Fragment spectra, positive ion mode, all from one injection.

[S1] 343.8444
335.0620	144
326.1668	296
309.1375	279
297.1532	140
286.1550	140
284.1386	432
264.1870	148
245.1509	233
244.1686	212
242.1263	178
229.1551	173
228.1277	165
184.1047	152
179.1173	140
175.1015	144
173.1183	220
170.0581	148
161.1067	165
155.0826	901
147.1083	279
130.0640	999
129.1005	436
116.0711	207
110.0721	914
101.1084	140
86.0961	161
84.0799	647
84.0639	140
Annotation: Fragments with one fitting formula: 116.0711 C5H10NO2+, 86.0961 C5H12N+, 84.0799 C5H10N+. Possible markers: 86.0961 (leucine or isoleucine immonium), 84.0799 (lysine or pipecolate immonium). Observed at 1.0 min.

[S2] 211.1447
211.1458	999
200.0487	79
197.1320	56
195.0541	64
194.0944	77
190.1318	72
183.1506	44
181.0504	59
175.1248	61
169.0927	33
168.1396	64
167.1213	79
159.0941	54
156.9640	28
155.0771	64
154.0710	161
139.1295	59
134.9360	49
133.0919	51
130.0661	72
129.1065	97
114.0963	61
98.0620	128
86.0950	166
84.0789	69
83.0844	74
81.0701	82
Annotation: Mass differences fit CO to 183.1506, HNCO to 168.1396. Fragments with one fitting formula: 83.0844 C6H11+, 81.0701 C6H9+. Observed at 1.0 min.

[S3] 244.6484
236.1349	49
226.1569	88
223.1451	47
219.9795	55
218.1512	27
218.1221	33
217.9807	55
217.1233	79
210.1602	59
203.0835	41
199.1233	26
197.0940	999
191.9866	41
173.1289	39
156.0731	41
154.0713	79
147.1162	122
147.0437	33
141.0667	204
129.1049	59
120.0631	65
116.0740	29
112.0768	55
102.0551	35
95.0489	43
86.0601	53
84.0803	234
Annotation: No confident match or formula. Observed at 1.0 min.

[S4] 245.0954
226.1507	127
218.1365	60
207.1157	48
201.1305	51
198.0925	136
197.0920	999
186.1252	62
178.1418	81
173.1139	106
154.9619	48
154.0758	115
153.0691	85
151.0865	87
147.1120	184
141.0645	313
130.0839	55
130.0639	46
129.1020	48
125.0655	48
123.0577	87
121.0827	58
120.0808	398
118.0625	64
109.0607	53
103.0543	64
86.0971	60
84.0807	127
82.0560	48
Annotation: Tentative composition C10H17N2O3S+. Observed at 1.0 min.
Assigned peaks: 197.0920 C9H13N2O3+ loss of CH4S; 153.0691 C4H13N2O2S+ loss of C6H4O; 151.0865 C8H11N2O+ loss of C2H6O2S; 147.1120 C6H15N2O2+ loss of C4H2OS; 141.0645 C6H9N2O2+; 130.0639 C9H8N+; 129.1020 C6H13N2O+; 123.0577 C3H11N2OS+; 120.0808 C8H10N+; 109.0607 C2H9N2O3+; 103.0543 C8H7+; 86.0971 C5H12N+; 84.0807 C5H10N+

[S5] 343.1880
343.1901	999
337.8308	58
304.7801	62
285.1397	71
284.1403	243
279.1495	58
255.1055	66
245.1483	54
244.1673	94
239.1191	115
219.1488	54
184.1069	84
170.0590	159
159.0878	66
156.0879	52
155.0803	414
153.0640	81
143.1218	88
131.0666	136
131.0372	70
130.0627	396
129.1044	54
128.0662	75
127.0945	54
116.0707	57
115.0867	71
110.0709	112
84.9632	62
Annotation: Fragments with one fitting formula: 116.0707 C5H10NO2+, 115.0867 C5H11N2O+. Observed at 1.0 min.

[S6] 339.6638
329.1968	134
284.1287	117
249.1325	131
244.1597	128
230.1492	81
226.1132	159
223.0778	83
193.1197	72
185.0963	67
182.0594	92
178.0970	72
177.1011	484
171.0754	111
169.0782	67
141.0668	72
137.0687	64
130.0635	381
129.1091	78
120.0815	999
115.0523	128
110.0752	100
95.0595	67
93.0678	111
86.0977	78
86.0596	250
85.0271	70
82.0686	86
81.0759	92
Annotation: Fragments with one fitting formula: 120.0815 C8H10N+, 86.0596 C4H8NO+. Possible markers: 120.0815 (phenylalanine immonium). Observed at 1.0 min.

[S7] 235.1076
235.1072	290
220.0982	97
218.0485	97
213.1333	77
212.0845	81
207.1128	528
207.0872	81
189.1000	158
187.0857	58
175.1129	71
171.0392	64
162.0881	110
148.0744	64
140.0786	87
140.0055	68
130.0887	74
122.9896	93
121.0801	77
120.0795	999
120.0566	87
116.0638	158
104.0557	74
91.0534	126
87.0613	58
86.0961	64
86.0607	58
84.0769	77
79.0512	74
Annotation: C12H15N2O3+; most likely C12H14N2O3 as [M+H]+. No structure assigned. Class: Carboxylic acids and derivatives. Observed at 1.1 min.
Assigned peaks: 235.1072 C12H15N2O3+ precursor; 207.1128 C11H15N2O2+ loss of CO; 187.0857 C11H11N2O+ loss of CH4O2; 148.0744 C9H10NO+ loss of C3H5NO2; 120.0795 C8H10N+; 91.0534 C7H7+; 86.0607 C4H8NO+

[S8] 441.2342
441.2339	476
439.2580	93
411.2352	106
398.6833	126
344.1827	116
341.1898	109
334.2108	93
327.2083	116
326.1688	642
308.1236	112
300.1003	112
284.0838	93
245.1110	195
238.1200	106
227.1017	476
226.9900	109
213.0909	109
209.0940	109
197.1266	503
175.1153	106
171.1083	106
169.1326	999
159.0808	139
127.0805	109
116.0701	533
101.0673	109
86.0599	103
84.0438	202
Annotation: Tentative composition C20H33N4O7+. Observed at 1.1 min.
Assigned peaks: 441.2339 C20H33N4O7+ precursor; 344.1827 C15H26N3O6+ loss of C5H7NO; 334.2108 C18H28N3O3+; 326.1688 C15H24N3O5+; 308.1236 C14H18N3O5+; 300.1003 C17H16O5+•; 245.1110 C10H17N2O5+; 227.1017 C10H15N2O4+; 213.0909 C14H13O2+; 197.1266 C10H17N2O2+; 169.1326 C9H17N2O+; 159.0808 C11H11O+; 116.0701 C5H10NO2+; 86.0599 C4H8NO+; 84.0438 C4H6NO+

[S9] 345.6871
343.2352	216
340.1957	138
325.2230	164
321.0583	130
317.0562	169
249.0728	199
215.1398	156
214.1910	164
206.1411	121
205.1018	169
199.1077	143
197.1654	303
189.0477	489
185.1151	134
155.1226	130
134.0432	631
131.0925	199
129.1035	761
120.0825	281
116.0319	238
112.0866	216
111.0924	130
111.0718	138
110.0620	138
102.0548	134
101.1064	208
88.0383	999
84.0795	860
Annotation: Fragments with one fitting formula: 111.0924 C6H11N2+, 102.0548 C4H8NO2+, 101.1064 C5H13N2+, 88.0383 C3H6NO2+, 84.0795 C5H10N+. Possible markers: 84.0795 (lysine or pipecolate immonium). Observed at 1.1 min.

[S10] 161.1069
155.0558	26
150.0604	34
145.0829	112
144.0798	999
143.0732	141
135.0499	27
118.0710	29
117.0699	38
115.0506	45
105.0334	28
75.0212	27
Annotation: Tentatively Tryptamine, NCCc1c[nH]c2ccccc12 (C10H12N2, [M+H]+). A better scan would help confirm this. Observed at 1.1 min.
Chance of each structure for C10H12N2 [M+H]+: 0.61 Tryptamine, NCCc1c[nH]c2ccccc12; 0.39 other
Assigned peaks: 144.0798 C10H10N+ loss of NH3; 143.0732 C10H9N+•

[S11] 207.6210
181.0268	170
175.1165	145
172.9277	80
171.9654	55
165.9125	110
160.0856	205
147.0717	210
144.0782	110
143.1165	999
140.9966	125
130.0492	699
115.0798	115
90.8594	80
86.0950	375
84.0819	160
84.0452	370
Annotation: Unknown. Observed at 1.1 min.

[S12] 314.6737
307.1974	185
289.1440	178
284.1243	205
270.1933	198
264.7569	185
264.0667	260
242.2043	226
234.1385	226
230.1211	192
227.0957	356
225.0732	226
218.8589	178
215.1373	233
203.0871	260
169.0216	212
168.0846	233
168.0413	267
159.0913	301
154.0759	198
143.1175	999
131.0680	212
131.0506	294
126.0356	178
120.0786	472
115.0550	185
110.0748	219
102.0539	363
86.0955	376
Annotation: Fragments with one fitting formula: 102.0539 C4H8NO2+, 86.0955 C5H12N+. Possible markers: 86.0955 (leucine or isoleucine immonium). Observed at 1.2 min.

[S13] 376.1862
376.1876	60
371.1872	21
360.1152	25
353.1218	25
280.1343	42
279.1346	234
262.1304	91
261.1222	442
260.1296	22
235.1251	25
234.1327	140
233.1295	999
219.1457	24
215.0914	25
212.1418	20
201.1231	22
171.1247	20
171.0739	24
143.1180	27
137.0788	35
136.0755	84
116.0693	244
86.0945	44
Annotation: [M+H]+ of C19H25N3O5; probably Pro-Tyr-Pro, O=C(NC(Cc1ccc(O)cc1)C(=O)N1CCCC1C(=O)O)C1CCCN1 or a near isomer. Observed at 1.2 min.
Chance of each structure for C19H25N3O5 [M+H]+: 0.72 Pro-Tyr-Pro, O=C(NC(Cc1ccc(O)cc1)C(=O)N1CCCC1C(=O)O)C1CCCN1; 0.28 other
Assigned peaks: 376.1876 C19H26N3O5+ precursor; 280.1343 C18H18NO2+ loss of CH8N2O3; 279.1346 C14H19N2O4+ loss of C5H7NO; 261.1222 C14H17N2O3+; 233.1295 C13H17N2O2+; 136.0755 C8H10NO+; 116.0693 C5H10NO2+

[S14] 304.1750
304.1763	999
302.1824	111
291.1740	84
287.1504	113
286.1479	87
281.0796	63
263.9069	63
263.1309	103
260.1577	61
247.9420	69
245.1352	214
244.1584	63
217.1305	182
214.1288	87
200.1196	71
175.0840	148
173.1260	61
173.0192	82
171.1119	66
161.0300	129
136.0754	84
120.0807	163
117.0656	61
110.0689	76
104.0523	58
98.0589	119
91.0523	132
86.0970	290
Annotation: Tentative composition C15H22N5O2+. A better scan would help confirm this. Observed at 1.2 min.

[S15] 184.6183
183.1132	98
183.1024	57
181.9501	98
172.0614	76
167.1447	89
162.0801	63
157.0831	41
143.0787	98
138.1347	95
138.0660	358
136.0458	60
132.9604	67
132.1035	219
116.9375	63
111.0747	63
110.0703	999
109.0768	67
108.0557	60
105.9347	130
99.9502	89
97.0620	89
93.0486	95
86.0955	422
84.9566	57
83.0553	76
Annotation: Unknown. Observed at 1.2 min.

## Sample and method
Source given for the study: Homo sapiens
Acquired on: maXis
This injection: strain: Staphylococcus capitis SK14; extract: SPE, 100% methanol elution; method: C18 reverse phase, positive ESI, maXis Impact HD; setting: aerobic; material: culture supernatant; medium: brain heart infusion broth
Data set: HMP cultures full set
Keywords: bacteria, cultures, gut
Repository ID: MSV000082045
